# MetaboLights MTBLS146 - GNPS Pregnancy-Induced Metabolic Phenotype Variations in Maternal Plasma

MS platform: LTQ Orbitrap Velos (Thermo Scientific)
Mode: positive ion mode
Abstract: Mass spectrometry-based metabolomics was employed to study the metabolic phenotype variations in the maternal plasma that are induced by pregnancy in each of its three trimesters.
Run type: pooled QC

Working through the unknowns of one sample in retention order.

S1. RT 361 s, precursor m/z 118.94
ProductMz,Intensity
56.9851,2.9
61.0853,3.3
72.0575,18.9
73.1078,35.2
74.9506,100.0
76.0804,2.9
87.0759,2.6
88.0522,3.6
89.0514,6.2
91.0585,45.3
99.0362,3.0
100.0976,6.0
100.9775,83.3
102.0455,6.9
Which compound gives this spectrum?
Likely inorganic or metal-containing ion. A better scan would help confirm this. Estimated probability 0.78.

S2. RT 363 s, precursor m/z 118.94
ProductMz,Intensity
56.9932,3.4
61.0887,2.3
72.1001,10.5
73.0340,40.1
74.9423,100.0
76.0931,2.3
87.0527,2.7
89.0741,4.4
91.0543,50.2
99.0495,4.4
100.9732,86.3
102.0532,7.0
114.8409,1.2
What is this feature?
Likely inorganic or metal-containing ion. A better scan would help confirm this. Estimated probability 0.78.

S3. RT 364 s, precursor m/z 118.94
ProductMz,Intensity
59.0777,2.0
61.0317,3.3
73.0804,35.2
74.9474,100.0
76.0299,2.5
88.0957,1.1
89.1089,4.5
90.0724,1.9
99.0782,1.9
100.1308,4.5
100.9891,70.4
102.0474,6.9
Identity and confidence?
Likely inorganic or metal-containing ion. A better scan would help confirm this. Estimated probability 0.78.

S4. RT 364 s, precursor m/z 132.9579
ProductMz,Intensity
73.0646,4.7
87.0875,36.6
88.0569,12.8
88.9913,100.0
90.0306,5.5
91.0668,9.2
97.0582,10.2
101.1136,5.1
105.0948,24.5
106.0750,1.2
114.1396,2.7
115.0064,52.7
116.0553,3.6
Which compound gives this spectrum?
Likely inorganic or metal-containing ion. A better scan would help confirm this. Estimated probability 0.75.

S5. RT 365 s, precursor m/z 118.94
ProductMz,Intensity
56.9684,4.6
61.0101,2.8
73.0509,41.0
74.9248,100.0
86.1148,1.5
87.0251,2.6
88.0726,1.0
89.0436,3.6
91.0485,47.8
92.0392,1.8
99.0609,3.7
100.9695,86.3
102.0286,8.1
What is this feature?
Likely inorganic or metal-containing ion. A better scan would help confirm this. Estimated probability 0.78.

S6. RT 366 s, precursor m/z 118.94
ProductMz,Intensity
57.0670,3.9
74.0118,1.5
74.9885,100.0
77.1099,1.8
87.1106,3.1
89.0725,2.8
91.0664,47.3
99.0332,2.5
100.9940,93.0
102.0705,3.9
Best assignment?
Likely inorganic or metal-containing ion. A better scan would help confirm this. Estimated probability 0.78.

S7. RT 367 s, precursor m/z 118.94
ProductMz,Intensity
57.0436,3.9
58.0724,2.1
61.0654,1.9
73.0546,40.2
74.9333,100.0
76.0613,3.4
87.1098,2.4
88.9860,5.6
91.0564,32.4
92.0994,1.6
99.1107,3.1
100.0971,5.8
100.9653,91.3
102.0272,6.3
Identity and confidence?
Likely inorganic or metal-containing ion. A better scan would help confirm this. Estimated probability 0.78.

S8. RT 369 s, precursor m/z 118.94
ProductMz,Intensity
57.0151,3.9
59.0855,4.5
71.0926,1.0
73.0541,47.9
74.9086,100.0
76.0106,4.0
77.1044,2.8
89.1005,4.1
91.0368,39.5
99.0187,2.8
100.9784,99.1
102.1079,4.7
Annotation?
Likely inorganic or metal-containing ion. A better scan would help confirm this. Estimated probability 0.78.
